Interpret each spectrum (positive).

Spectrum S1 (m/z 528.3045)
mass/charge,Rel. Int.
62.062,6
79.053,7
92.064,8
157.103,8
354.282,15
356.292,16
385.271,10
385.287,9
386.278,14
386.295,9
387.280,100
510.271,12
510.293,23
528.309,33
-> By mass alone: 157.103 C12H13+. Elutes at 462 s.

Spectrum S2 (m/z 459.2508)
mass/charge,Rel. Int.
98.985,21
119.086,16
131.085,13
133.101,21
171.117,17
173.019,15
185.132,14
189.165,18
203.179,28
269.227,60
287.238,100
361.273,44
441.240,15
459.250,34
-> A weak lead: LPA 20:4, C23H39O7P, [M+H]+. Elutes at 481 s.
Peak formulas, by exact mass: 98.985: H4O4P+; 119.086: C9H11+; 131.085: C10H11+; 133.101: C10H13+; 171.117: C13H15+; 185.132: C14H17+; 189.165: C14H21+; 203.179: C15H23+; 269.227: C20H29+; 287.238: C20H31O+; 361.273: C23H37O3+ (H3PO4 lost); 441.240: C23H38O6P+ (H2O lost); 459.250: precursor

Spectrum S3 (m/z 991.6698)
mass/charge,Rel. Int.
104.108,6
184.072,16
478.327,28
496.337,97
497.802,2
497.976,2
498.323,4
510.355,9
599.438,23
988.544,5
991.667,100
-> Ion formula probably C48H101N2O14P2+. Class: Glycerophospholipids. Elutes at 494 s.
Peak formulas, by exact mass: 104.108: C5H14NO+; 991.667: precursor

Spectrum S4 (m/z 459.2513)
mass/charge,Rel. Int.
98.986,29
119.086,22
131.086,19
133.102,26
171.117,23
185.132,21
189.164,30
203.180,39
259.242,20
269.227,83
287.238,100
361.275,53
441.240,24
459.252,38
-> A weak lead: LPA 20:4, C23H39O7P, [M+H]+. Elutes at 478 s.
Peak formulas, by exact mass: 98.986: H4O4P+; 119.086: C9H11+; 131.086: C10H11+; 133.102: C10H13+; 171.117: C13H15+; 185.132: C14H17+; 189.164: C14H21+; 203.180: C15H23+; 259.242: C19H31+; 269.227: C20H29+; 287.238: C20H31O+; 361.275: C23H37O3+ (H3PO4 lost); 441.240: C23H38O6P+ (H2O lost); 459.252: precursor

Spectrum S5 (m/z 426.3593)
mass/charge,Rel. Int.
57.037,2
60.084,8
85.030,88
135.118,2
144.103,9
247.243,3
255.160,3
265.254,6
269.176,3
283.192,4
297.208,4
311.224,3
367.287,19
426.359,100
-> Ion formula C25H48NO4+; adduct and structure open. Elutes at 470 s.

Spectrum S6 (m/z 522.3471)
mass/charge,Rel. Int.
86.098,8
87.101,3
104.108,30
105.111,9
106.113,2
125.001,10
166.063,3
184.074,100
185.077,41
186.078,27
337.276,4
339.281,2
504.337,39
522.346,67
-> A weak lead: LPC 18:2, C26H50NO7P, [M+H]+. The selected precursor is its M+2 isotope peak. Elutes at 468 s.

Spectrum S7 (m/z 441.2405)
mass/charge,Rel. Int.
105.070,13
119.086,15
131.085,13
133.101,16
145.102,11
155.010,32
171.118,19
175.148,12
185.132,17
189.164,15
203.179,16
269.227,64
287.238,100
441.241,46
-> A weak lead: LPA 20:4, C23H39O7P, [M+H-H2O]+. Another ion of the same compound would help confirm this. Elutes at 478 s.
Peak formulas, by exact mass: 105.070: C8H9+; 119.086: C9H11+; 131.085: C10H11+; 133.101: C10H13+; 145.102: C11H13+; 155.010: C3H8O5P+; 171.118: C13H15+; 175.148: C13H19+; 185.132: C14H17+; 189.164: C14H21+; 203.179: C15H23+; 269.227: C20H29+; 287.238: C20H31O+; 441.241: precursor

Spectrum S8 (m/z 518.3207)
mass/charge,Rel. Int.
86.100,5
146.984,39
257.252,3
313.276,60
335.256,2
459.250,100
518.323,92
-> A weak lead: LPC 16:0, C24H50NO7P, [M+Na]+. Elutes at 482 s.
Peak formulas, by exact mass: 146.984: C4H4O4P+; 313.276: C19H37O3+; 459.250: C21H41NaO7P+ (C3H9N lost); 518.323: precursor

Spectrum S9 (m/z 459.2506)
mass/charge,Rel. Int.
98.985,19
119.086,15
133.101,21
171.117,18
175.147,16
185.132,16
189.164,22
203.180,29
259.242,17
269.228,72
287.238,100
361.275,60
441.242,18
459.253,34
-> A weak lead: LPA 20:4, C23H39O7P, [M+H]+. Elutes at 476 s.
Peak formulas, by exact mass: 98.985: H4O4P+; 119.086: C9H11+; 133.101: C10H13+; 171.117: C13H15+; 175.147: C13H19+; 185.132: C14H17+; 189.164: C14H21+; 203.180: C15H23+; 259.242: C19H31+; 269.228: C20H29+; 287.238: C20H31O+; 361.275: C23H37O3+ (H3PO4 lost); 441.242: C23H38O6P+ (H2O lost); 459.253: precursor

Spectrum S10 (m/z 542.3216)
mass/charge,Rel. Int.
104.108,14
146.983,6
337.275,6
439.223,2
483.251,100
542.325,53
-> Ion C26H50NNaO7P+, likely [M+Na]+ of C26H50NO7P; structure open. Class: Glycerophospholipids. Elutes at 467 s.
Peak formulas, by exact mass: 104.108: C5H14NO+; 146.983: C2H5NaO4P+; 483.251: C23H41NaO7P+ (C3H9N lost); 542.325: precursor

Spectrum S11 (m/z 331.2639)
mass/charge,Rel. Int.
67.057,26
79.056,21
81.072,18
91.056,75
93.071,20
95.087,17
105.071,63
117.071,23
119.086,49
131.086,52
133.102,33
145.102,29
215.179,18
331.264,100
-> Ion C22H35O2+, likely [M+H]+ of C22H34O2; structure open. Class: Fatty Acyls. Elutes at 474 s.
Peak formulas, by exact mass: 91.056: C7H7+; 93.071: C7H9+; 95.087: C7H11+; 105.071: C8H9+; 117.071: C9H9+; 119.086: C9H11+; 131.086: C10H11+; 133.102: C10H13+; 145.102: C11H13+; 215.179: C16H23+; 331.264: precursor

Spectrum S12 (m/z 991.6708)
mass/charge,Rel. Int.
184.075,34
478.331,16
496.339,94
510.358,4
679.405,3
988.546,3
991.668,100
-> Ion formula probably C48H101N2O14P2+. Class: Glycerophospholipids. Elutes at 484 s.

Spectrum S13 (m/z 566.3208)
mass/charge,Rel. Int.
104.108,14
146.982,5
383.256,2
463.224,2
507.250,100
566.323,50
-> Probably LPC 20:4, C28H50NO7P, as [M+Na]+. Elutes at 462 s.
Peak formulas, by exact mass: 104.108: C5H14NO+; 146.982: C2H5NaO4P+; 507.250: C25H41NaO7P+ (C3H9N lost); 566.323: precursor

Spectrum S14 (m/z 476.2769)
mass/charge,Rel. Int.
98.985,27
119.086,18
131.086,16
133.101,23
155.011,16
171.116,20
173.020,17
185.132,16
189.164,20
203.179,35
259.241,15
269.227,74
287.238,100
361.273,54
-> Ion formula probably C23H43NO7P+. Another ion of the same compound would help confirm this. Elutes at 479 s.
Peak formulas, by exact mass: 98.985: H4O4P+; 119.086: C9H11+; 131.086: C10H11+; 133.101: C10H13+; 155.011: C3H8O5P+; 171.116: C13H15+; 173.020: C3H10O6P+; 185.132: C14H17+; 189.164: C14H21+; 203.179: C15H23+; 259.241: C19H31+; 269.227: C20H29+; 287.238: C20H31O+

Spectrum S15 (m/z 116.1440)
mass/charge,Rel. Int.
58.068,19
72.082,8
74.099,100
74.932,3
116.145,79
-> Ion formula probably C7H18N+. Some main peaks are unassigned, so the spectrum may be mixed. Elutes at 480 s.

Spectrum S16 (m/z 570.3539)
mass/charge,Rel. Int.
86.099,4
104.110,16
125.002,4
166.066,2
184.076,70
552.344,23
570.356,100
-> Probably LPC 22:5, C30H52NO7P, as [M+H]+. Elutes at 482 s.
Peak formulas, by exact mass: 125.002: C2H6O4P+; 552.344: C30H51NO6P+ (H2O lost); 570.356: precursor

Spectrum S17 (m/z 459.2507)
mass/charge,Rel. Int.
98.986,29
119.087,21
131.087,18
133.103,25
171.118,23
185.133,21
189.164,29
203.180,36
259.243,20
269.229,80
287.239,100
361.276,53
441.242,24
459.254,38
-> A weak lead: LPA 20:4, C23H39O7P, [M+H]+. Elutes at 479 s.
Peak formulas, by exact mass: 98.986: H4O4P+; 119.087: C9H11+; 131.087: C10H11+; 133.103: C10H13+; 171.118: C13H15+; 185.133: C14H17+; 189.164: C14H21+; 203.180: C15H23+; 259.243: C19H31+; 269.229: C20H29+; 287.239: C20H31O+; 361.276: C23H37O3+ (H3PO4 lost); 441.242: C23H38O6P+ (H2O lost); 459.254: precursor

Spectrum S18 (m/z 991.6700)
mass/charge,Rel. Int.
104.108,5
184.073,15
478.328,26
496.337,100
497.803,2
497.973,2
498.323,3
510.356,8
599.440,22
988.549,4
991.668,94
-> Ion formula probably C48H101N2O14P2+. Class: Glycerophospholipids. Elutes at 492 s.
Peak formulas, by exact mass: 104.108: C5H14NO+; 184.073: C5H15NO4P+; 991.668: precursor

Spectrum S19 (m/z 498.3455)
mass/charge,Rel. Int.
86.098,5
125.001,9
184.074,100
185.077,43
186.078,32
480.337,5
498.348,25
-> Ion formula C24H51NO7P+; adduct and structure open. Class: Glycerophospholipids. The selected precursor is its M+2 isotope peak. Elutes at 481 s.

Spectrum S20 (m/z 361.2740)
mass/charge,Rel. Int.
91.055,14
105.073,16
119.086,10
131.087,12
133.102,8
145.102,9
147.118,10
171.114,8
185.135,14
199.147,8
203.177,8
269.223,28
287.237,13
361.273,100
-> Ion formula C23H37O3+; adduct and structure open. Elutes at 479 s.
Peak formulas, by exact mass: 91.055: C7H7+; 119.086: C9H11+; 131.087: C10H11+; 133.102: C10H13+; 145.102: C11H13+; 147.118: C11H15+; 185.135: C14H17+; 287.237: C20H31O+ (C3H6O2 lost); 361.273: precursor

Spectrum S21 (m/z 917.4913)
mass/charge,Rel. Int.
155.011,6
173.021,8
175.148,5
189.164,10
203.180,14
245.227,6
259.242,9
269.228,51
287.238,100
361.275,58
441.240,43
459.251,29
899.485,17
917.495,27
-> Ion formula probably C46H79O14P2+. Class: Glycerophospholipids. Elutes at 478 s.
Peak formulas, by exact mass: 155.011: C3H8O5P+; 173.021: C3H10O6P+; 175.148: C13H19+; 189.164: C14H21+; 203.180: C15H23+; 245.227: C18H29+; 259.242: C19H31+; 269.228: C20H29+; 287.238: C20H31O+; 361.275: C23H37O3+; 899.485: C46H77O13P2+ (H2O lost); 917.495: precursor

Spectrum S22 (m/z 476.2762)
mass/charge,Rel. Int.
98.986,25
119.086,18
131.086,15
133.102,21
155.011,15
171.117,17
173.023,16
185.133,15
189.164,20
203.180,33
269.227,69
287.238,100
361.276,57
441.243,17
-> Ion formula probably C23H43NO7P+. Another ion of the same compound would help confirm this. Elutes at 480 s.
Peak formulas, by exact mass: 98.986: H4O4P+; 119.086: C9H11+; 131.086: C10H11+; 133.102: C10H13+; 155.011: C3H8O5P+; 171.117: C13H15+; 185.133: C14H17+; 189.164: C14H21+; 203.180: C15H23+; 269.227: C20H29+; 287.238: C20H31O+; 441.243: C23H38O6P+ (H2O + NH3 lost)

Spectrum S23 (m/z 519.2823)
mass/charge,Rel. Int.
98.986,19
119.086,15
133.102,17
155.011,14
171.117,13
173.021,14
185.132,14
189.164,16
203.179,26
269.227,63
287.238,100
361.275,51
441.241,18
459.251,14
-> Mass differences fit C6H6 to 441.241. By mass alone: 133.102 C10H13+, 119.086 C9H11+. Elutes at 480 s.

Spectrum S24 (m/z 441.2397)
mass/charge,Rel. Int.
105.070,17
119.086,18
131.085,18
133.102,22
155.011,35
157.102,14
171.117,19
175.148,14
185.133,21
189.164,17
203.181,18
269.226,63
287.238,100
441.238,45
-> A weak lead: LPA 20:4, C23H39O7P, [M+H-H2O]+. Another ion of the same compound would help confirm this. Elutes at 480 s.
Peak formulas, by exact mass: 105.070: C8H9+; 119.086: C9H11+; 131.085: C10H11+; 133.102: C10H13+; 155.011: C3H8O5P+; 157.102: C12H13+; 171.117: C13H15+; 175.148: C13H19+; 185.133: C14H17+; 189.164: C14H21+; 203.181: C15H23+; 269.226: C20H29+; 287.238: C20H31O+; 441.238: precursor

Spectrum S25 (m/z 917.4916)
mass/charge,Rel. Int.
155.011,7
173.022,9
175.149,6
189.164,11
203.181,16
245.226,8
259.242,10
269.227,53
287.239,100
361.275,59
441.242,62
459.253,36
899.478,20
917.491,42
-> Ion formula probably C46H79O14P2+. Class: Glycerophospholipids. Elutes at 480 s.
Peak formulas, by exact mass: 155.011: C3H8O5P+; 173.022: C3H10O6P+; 175.149: C13H19+; 189.164: C14H21+; 203.181: C15H23+; 245.226: C18H29+; 259.242: C19H31+; 269.227: C20H29+; 287.239: C20H31O+; 361.275: C23H37O3+; 917.491: precursor

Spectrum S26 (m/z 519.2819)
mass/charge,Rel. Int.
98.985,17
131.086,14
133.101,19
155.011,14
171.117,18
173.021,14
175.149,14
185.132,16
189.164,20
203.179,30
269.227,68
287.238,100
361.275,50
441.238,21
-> Ion formula probably C24H49KO7P+. Another ion of the same compound would help confirm this. Elutes at 478 s.
Peak formulas, by exact mass: 131.086: C10H11+; 133.101: C10H13+; 171.117: C13H15+; 175.149: C13H19+; 185.132: C14H17+; 189.164: C14H21+; 203.179: C15H23+; 269.227: C20H29+; 361.275: C23H37O3+

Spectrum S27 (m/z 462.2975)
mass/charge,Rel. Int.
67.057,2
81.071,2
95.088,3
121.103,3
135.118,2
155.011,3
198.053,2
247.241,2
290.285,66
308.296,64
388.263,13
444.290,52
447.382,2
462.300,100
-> Probably LPE O-18:3, C23H44NO6P, as [M+H]+. Elutes at 490 s.
Peak formulas, by exact mass: 290.285: C20H36N+; 308.296: C20H38NO+; 388.263: C20H39NO4P+ (C3H6O2 lost); 444.290: C23H43NO5P+ (H2O lost); 462.300: precursor

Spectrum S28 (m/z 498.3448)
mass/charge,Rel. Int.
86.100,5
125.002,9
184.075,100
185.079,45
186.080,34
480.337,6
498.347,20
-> Ion formula C24H51NO7P+; adduct and structure open. Class: Glycerophospholipids. The selected precursor is its M+2 isotope peak. Elutes at 482 s.

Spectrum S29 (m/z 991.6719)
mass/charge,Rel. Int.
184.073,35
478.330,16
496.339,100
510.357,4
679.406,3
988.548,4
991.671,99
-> Ion formula probably C48H101N2O14P2+. Class: Glycerophospholipids. Elutes at 481 s.
Peak formulas, by exact mass: 184.073: C5H15NO4P+; 991.671: precursor

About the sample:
Source: Homo sapiens
Instrument: Q-Tof Premier
Study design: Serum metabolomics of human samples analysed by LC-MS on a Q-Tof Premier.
Method: Q-Tof Premier
Material: serum
Project: serum metabolomics
